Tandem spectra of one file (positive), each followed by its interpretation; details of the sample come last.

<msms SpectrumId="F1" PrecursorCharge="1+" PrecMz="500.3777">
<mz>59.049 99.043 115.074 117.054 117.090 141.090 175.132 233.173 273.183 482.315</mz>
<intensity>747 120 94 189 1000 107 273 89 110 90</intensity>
<assignment>"C3H7O+" "C5H7O2+" "C6H11O2+" "C5H9O3+" "C6H13O2+" "C8H13O2+" "C9H19O3+" "C12H25O4+" "C18H25O2+" ""</assignment>
</msms>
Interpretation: Likely PPG (8), CC(O)COC(C)COC(C)COC(C)COC(C)COC(C)COC(C)COC(C)CO (C24H50O9, [M+NH4]+). Likely class: Organooxygen compounds. tR 7.1 min.
Ranked candidates for C24H50O9 [M+NH4]+: 0.83 PPG (8), CC(O)COC(C)COC(C)COC(C)COC(C)COC(C)COC(C)COC(C)CO; 0.17 not listed

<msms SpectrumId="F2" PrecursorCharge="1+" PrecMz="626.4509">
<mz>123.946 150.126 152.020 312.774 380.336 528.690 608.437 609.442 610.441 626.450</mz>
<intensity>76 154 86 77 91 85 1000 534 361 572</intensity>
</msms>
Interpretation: Mass differences fit H2O to 608.437. By mass alone: 150.126 C10H16N+. tR 7.2 min.

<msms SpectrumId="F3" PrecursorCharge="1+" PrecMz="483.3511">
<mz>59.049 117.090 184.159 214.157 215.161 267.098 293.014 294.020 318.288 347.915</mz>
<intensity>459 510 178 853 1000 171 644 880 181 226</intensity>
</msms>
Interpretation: Tentative composition C24H51O9+. tR 7.2 min.

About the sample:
Source given for the study: environmental samples
Mass spectrometer: LTQ Orbitrap Elite
Sample: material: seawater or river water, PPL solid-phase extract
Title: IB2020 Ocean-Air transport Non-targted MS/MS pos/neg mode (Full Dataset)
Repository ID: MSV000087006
